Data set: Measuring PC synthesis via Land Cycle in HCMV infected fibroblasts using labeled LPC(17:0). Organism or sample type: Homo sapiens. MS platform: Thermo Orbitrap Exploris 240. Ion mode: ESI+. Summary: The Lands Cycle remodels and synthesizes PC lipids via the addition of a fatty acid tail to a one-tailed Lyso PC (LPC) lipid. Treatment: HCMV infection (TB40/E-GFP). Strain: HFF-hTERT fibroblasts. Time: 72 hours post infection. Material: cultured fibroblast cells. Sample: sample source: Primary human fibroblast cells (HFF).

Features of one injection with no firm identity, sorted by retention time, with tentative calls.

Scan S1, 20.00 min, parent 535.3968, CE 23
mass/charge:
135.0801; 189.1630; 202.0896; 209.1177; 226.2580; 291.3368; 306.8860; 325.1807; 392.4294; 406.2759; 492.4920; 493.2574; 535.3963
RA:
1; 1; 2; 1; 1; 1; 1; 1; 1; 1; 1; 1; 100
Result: The ion is C30H56NaO6+. Another ion of the same compound would help confirm this.

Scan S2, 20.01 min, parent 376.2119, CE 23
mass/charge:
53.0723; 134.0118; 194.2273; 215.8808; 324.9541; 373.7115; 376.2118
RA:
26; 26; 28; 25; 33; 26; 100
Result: Best ion formula, uncertain: C21H30NO5+. This scan alone may not settle the call. Much of the strong signal is not assigned to this ion.

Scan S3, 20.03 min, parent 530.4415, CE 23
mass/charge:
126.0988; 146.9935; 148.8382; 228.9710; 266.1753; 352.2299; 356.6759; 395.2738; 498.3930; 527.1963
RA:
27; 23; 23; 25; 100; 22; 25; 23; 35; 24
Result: Best ion formula, uncertain: C30H60NO6+. This scan alone may not settle the call. Much of the strong signal is not assigned to this ion.

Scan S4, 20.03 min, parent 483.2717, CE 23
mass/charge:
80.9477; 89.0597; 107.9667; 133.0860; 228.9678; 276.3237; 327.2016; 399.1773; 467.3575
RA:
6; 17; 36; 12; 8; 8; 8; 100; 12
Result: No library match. No confident formula.

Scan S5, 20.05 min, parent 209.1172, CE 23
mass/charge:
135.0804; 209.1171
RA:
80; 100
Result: Ion C12H17O3+, likely [M+H]+ of C12H16O3; structure open.
Peaks: 135.0804 C9H11O+ (loss of C3H6O2) | 209.1171 C12H17O3+ precursor

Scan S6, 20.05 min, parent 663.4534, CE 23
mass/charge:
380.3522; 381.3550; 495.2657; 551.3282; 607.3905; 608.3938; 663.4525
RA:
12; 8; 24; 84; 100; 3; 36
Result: [M+H]+ of C42H63O4P, probably Tris(2,4-di-tert-butylphenyl)phosphate, CC(C)(C)c1ccc(OP(=O)(Oc2ccc(C(C)(C)C)cc2C(C)(C)C)Oc2ccc(C(C)(C)C)cc2C(C)(C)C)c(C(C)(C)C)c1. Class: Organic phosphoric acids and derivatives.
Peaks: 495.2657 C30H40O4P+ | 551.3282 C34H48O4P+ | 607.3905 C38H56O4P+ (loss of C4H8) | 663.4525 C42H64O4P+ precursor
Ranked candidates for C42H63O4P [M+H]+: Tris(2,4-di-tert-butylphenyl)phosphate, CC(C)(C)c1ccc(OP(=O)(Oc2ccc(C(C)(C)C)cc2C(C)(C)C)Oc2ccc(C(C)(C)C)cc2C(C)(C)C)c(C(C)(C)C)c1 (78%) | not listed (22%)

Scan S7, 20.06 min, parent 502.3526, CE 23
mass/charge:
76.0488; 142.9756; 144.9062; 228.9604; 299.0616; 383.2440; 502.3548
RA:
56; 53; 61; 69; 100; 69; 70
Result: Reads as siloxane background ion. This scan alone may not settle the call.

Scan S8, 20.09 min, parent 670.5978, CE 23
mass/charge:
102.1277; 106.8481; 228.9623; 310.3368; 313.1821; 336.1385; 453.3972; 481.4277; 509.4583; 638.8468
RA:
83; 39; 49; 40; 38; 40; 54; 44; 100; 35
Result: The ion is C40H80NO6+. This scan alone may not settle the call.

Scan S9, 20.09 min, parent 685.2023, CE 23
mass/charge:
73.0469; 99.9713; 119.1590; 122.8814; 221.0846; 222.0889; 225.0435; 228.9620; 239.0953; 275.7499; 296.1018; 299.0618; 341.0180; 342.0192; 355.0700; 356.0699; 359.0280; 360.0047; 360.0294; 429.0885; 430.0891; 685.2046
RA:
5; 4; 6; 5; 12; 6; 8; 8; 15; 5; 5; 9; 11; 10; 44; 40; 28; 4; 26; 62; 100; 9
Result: Reads as siloxane background ion. The spectrum may be mixed.

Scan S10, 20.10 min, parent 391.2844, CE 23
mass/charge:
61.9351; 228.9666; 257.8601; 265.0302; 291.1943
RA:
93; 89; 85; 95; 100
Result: Best ion formula, uncertain: C24H39O4+. Much of the strong signal is not assigned to this ion.

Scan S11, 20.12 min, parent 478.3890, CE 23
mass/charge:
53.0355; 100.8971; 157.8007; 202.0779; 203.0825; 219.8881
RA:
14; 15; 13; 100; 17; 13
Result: Best ion formula, uncertain: C29H52NO4+. This scan alone may not settle the call. The spectrum may be mixed.

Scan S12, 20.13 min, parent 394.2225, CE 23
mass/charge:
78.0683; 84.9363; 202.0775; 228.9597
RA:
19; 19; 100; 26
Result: Best ion formula, uncertain: C21H32NO6+. This scan alone may not settle the call.
Peaks: 202.0775 C16H10+•

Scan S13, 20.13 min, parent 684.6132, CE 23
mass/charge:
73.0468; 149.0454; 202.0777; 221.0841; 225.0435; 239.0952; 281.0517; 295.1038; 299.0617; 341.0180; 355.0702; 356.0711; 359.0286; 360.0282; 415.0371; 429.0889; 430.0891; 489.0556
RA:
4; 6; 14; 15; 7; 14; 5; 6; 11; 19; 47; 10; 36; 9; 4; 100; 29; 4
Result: Reads as siloxane background ion. The spectrum may be mixed.

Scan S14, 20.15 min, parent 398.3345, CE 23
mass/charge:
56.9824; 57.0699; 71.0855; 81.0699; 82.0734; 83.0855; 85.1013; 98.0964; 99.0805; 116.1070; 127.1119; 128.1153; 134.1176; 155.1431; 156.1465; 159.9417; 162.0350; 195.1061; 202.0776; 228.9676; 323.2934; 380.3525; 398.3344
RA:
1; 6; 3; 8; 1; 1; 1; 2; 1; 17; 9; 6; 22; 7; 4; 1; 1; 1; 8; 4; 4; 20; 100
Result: The ion is C24H45O4+. The selected precursor is its M+1 isotope peak.

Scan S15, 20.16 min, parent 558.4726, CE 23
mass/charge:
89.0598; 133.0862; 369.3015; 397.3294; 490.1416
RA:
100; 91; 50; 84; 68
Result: Best ion formula, uncertain: C32H64NO6+.

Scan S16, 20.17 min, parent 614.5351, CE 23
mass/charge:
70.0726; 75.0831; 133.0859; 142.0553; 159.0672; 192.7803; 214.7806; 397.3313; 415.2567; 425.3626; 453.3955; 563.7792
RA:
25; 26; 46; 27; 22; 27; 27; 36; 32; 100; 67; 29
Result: Best ion formula, uncertain: C36H72NO6+.

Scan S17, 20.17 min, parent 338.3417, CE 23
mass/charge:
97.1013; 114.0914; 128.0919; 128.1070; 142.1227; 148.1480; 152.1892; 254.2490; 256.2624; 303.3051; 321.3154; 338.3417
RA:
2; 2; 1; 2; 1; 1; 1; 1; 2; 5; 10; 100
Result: A weak lead: FA 22:1 amide, C22H43NO, [M+H]+.
Peaks: 97.1013 C7H13+ | 114.0914 C6H12NO+ | 128.1070 C7H14NO+ | 142.1227 C8H16NO+ | 303.3051 C22H39+ (loss of H2O + NH3) | 321.3154 C22H41O+ (loss of NH3) | 338.3417 C22H44NO+ precursor

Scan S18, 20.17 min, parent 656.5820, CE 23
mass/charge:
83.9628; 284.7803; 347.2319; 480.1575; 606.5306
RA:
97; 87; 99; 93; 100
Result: Best ion formula, uncertain: C39H78NO6+. Much of the strong signal is not assigned to this ion.

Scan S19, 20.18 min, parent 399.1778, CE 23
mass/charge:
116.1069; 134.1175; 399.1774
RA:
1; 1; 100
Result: Best ion formula, uncertain: C21H28NaO6+. Another ion of the same compound would help confirm this.
